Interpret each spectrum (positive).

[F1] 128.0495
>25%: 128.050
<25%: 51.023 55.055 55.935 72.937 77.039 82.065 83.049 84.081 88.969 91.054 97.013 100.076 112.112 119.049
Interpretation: The ion is C9H6N+. Another ion of the same compound would help confirm this. Retention 2.3 min.

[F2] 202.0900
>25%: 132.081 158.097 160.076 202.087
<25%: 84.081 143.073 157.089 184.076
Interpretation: No confident match or formula. Retention 2.3 min.

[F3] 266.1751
>25%: 266.175 [C15H24NO3+ precursor]
<25%: 176.144 [C12H18N+] 204.138 [C13H18NO+] 222.149 [C13H20NO2+]
Interpretation: Best ion formula, uncertain: C15H24NO3+. Estimated probability 0.69. Retention 2.3 min.

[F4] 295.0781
>25%: 108.011 [C2H6NO2S+] 126.022 [C2H8NO3S+] 142.069 [C7H12NS+] 212.005 [C5H10NO4S2+] 295.078 [C10H19N2O4S2+ precursor]
<25%: 58.996 [C2H3S+] 84.081 [C5H10N+] 86.990 [C3H3OS+] 114.066 182.130 193.995 [C5H8NO3S2+] 236.092 278.102
Interpretation: C10H19N2O4S2+; most likely C10H18N2O4S2 as [M+H]+. No structure assigned. Likely class: Carboxylic acids and derivatives. Estimated probability 0.77. Retention 2.3 min.
Structure candidates for C10H18N2O4S2 [M+H]+, most likely first: 0.48 CCC(C)C1=NC(C(=O)NCCS(=O)(=O)O)CS1 | 0.52 none of these

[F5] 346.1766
>25%: 84.081 [C5H10N+] 113.107 [C6H13N2+] 128.071 [C6H10NO2+] 155.118 [C8H15N2O+] 201.123 [C9H17N2O3+] 328.166 [C18H22N3O3+] 346.176 [C18H24N3O4+ precursor]
<25%: 54.085 70.065 [C4H8N+] 86.097 [C5H12N+] 110.072 [C5H8N3+] 115.949 142.087 [C7H12NO2+] 156.077 [C6H10N3O2+] 184.097 [C9H14NO3+] 190.894 223.125 261.165 274.106
Interpretation: Best ion formula, uncertain: C18H24N3O4+. Estimated probability 0.70. Retention 2.3 min.
Structure candidates for C18H23N3O4 [M+H]+, most likely first: 0.16 CC(=O)NC(CCCCNCC(=O)c1c[nH]c2ccccc12)C(=O)O (in silico) | 0.84 none of these

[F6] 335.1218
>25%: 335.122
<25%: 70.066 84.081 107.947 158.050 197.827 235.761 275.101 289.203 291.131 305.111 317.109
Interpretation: Likely metal adduct ion. Estimated probability 0.67. Retention 2.4 min.

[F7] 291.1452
>25%: 70.065 [C4H8N+] 112.087 [C5H10N3+]
<25%: 98.096 [C6H12N+] 146.027 291.142 [C14H19N4O3+ precursor]
Interpretation: Best ion formula, uncertain: C14H19N4O3+. This scan alone may not settle the call. Estimated probability 0.70. Retention 2.4 min.

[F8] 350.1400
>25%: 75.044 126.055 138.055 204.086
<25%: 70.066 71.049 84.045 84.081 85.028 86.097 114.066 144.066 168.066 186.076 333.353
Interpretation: Small ions: 168.066 C8H10NO3+, 144.066 C6H10NO3+, 138.055 C7H8NO2+, 126.055 C6H8NO2+, 114.066 C4H8N3O+, 86.097 C5H12N+, 85.028 C4H5O2+, 84.081 C5H10N+, 84.045 C4H6NO+, 75.044 C3H7O2+, 71.049 C4H7O+, 70.066 C4H8N+. Often a marker: 84.045 (glutamate or glutamine fragment); isomers are possible. Ranked ion formulas (unconfirmed): C18H21FNO5+ (93% of fragment height). Retention 2.4 min.

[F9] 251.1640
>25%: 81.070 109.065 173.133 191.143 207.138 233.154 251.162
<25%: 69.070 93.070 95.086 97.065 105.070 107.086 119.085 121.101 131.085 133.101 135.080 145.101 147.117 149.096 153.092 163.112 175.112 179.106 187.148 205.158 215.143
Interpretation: Precursor loses H2O to 233.154, CH2O2 to 205.158, C2H4O2 to 191.143, CH2O2 + H2O to 187.148. Small ions: 173.133 C13H17+, 149.096 C10H13O+, 147.117 C11H15+, 145.101 C11H13+, 135.080 C9H11O+, 133.101 C10H13+, 131.085 C10H11+, 121.101 C9H13+, 119.085 C9H11+, 109.065 C7H9O+, 107.086 C8H11+, 105.070 C8H9+, 97.065 C6H9O+, 95.086 C7H11+, 93.070 C7H9+, 81.070 C6H9+, 69.070 C5H9+. Retention 2.4 min.

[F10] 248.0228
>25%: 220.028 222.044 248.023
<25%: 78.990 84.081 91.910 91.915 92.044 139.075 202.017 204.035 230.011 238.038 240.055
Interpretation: Likely calcium adduct ion: CaC10H10NO4+. Estimated probability 0.82. Retention 2.4 min.

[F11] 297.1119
>25%: 123.044 [C7H7O2+] 297.111 [C18H17O4+ precursor]
<25%: 84.081 137.060 [C8H9O2+] 149.060 [C9H9O2+] 173.060 [C11H9O2+] 174.069 182.129 187.075 [C12H11O2+] 263.712 265.088 268.071 279.102 [C18H15O3+]
Interpretation: C18H17O4+; most likely C18H16O4 as [M+H]+. No structure assigned. Estimated probability 0.71. Retention 2.4 min.
Structure candidates for C18H16O4 [M+H]+, most likely first: 0.40 5,6,6a,7-tetrahydrobenzo[a]anthracene-3,4,9,10-tetrol, Oc1cc2c(cc1O)CC1CCc3c(ccc(O)c3O)C1=C2 | 0.05 5,6,11,12-tetrahydrotetracene-1,4,7,10-tetrol, Oc1ccc(O)c2c1CC1=C(C2)Cc2c(O)ccc(O)c2C1 | 0.55 none of these

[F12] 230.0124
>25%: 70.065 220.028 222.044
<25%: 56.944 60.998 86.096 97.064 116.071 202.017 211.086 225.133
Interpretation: No annotation. Retention 2.4 min.

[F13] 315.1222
>25%: 114.066 123.044 [C7H7O2+] 297.112 [C18H17O4+]
<25%: 72.081 74.927 86.097 130.087 137.060 [C8H9O2+] 149.060 [C9H9O2+] 161.060 [C10H9O2+] 187.076 [C12H11O2+] 279.102 [C18H15O3+] 308.916
Interpretation: Best ion formula, uncertain: C18H19O5+. Another ion of the same compound would help confirm this. Estimated probability 0.85. Retention 2.4 min.

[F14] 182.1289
>25%: 136.076 [C8H10NO+] 164.071 182.129 [C9H16N3O+ precursor]
<25%: 105.015 126.066 [C5H8N3O+] 139.074 [C6H9N3O+•] 140.082 [C6H10N3O+] 165.055
Interpretation: C9H16N3O+; most likely C9H15N3O as [M+H]+. No structure assigned. Estimated probability 0.71. Retention 2.4 min.

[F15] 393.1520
>25%: 216.088 [C10H10N5O+] 240.088 [C12H10N5O+] 300.109 [C14H14N5O3+]
<25%: 84.081 [C5H10N+] 246.099 [C11H12N5O2+] 301.112 393.153 [C16H21N6O6+ precursor]
Interpretation: Tentatively COC(=O)NC(C(=O)OC)C(O)Cc1c(C)nc2n(C)c3nc[nH]c3c(=O)n12 (C16H20N6O6, [M+H]+). Likely class: Carboxylic acids and derivatives. Estimated probability 0.65. Retention 2.5 min.
Structure candidates for C16H20N6O6 [M+H]+, most likely first: 0.65 COC(=O)NC(C(=O)OC)C(O)Cc1c(C)nc2n(C)c3nc[nH]c3c(=O)n12 | 0.03 COC(=O)NC(CC(O)c1c(C)nc2n(C)c3nc[nH]c3c(=O)n12)C(=O)OC (in silico) | 0.32 none of these

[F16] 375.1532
>25%: 375.153 [C17H24N2NaO6+ precursor]
<25%: 70.065 [C4H8N+] 82.082 84.081 [C5H10N+] 86.097 [C5H12N+] 91.912 126.877 128.071 [C6H10NO2+] 129.102 [C6H13N2O+] 130.086 [C6H12NO2+] 162.052 [C7H9NNaO2+] 189.123 [C8H17N2O3+] 204.064 [C9H11NNaO3+] 206.043 [C8H9NNaO4+] 250.921
Interpretation: Best ion formula, uncertain: C17H24N2NaO6+. This scan alone may not settle the call. Estimated probability 0.73. Retention 2.5 min.

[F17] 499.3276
>25%: 112.112 [C7H14N+] 129.138 [C7H17N2+] 206.118 [C12H16NO2+] 499.328 [C28H43N4O4+ precursor]
<25%: 68.998 [C3HO2+] 72.081 [C4H10N+] 84.081 [C5H10N+] 86.097 [C5H12N+] 107.049 [C7H7O+] 205.133 [C12H17N2O+] 220.134 [C13H18NO2+] 277.192 [C16H25N2O2+]
Interpretation: [M+H]+ of C28H42N4O4; a weak lead is O=C(CCc1ccccc1O)NCCCNCCCCNCCCNC(=O)CCc1ccccc1O or something close to it. Likely class: Phenols. Estimated probability 0.51. Retention 2.5 min.
Structure candidates for C28H42N4O4 [M+H]+, most likely first: 0.17 O=C(CCc1ccccc1O)NCCCNCCCCNCCCNC(=O)CCc1ccccc1O | 0.07 NCCCNCCCCN(CCCNC(=O)CCc1ccc(O)cc1)C(=O)CCc1ccc(O)cc1 (in silico) | 0.04 O=C(CCc1ccc(O)cc1)NCCCNCCCCNCCCNC(=O)CCc1ccc(O)cc1 | 0.72 none of these

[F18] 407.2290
>25%: 70.065 [C4H8N+] 84.081 [C5H10N+] 243.080 310.148 361.224 [C19H29N4O3+]
<25%: 100.022 129.102 [C6H13N2O+] 142.929 219.816 237.130
Interpretation: Best ion formula, uncertain: C20H31N4O5+. This scan alone may not settle the call. Estimated probability 0.74. Retention 2.5 min.

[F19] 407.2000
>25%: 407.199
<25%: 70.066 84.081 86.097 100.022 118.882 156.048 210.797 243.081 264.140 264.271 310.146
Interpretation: Small ions: 86.097 C5H12N+, 84.081 C5H10N+, 70.066 C4H8N+. Often a marker: 86.097 (leucine or isoleucine immonium), 84.081 (lysine or pipecolate immonium), 70.066 (proline immonium); isomers are possible. Retention 2.5 min.

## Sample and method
Species: Mus musculus
Acquired on: Q Exactive
Preparation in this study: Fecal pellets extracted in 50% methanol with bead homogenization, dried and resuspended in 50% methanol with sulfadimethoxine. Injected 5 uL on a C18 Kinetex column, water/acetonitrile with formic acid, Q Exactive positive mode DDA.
Setting: chronic disruption of rhythms
Material: feces
Latitude and longitude as deposited: 40.10 N, 107.25 W
Treatment: heat-killed Mycobacterium vaccae immunization (vs vehicle)
Social defeat: SHC
Time: day -1
Strain: C57BL/6N
Method: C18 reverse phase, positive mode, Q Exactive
Data set: ONR Primary - Stool
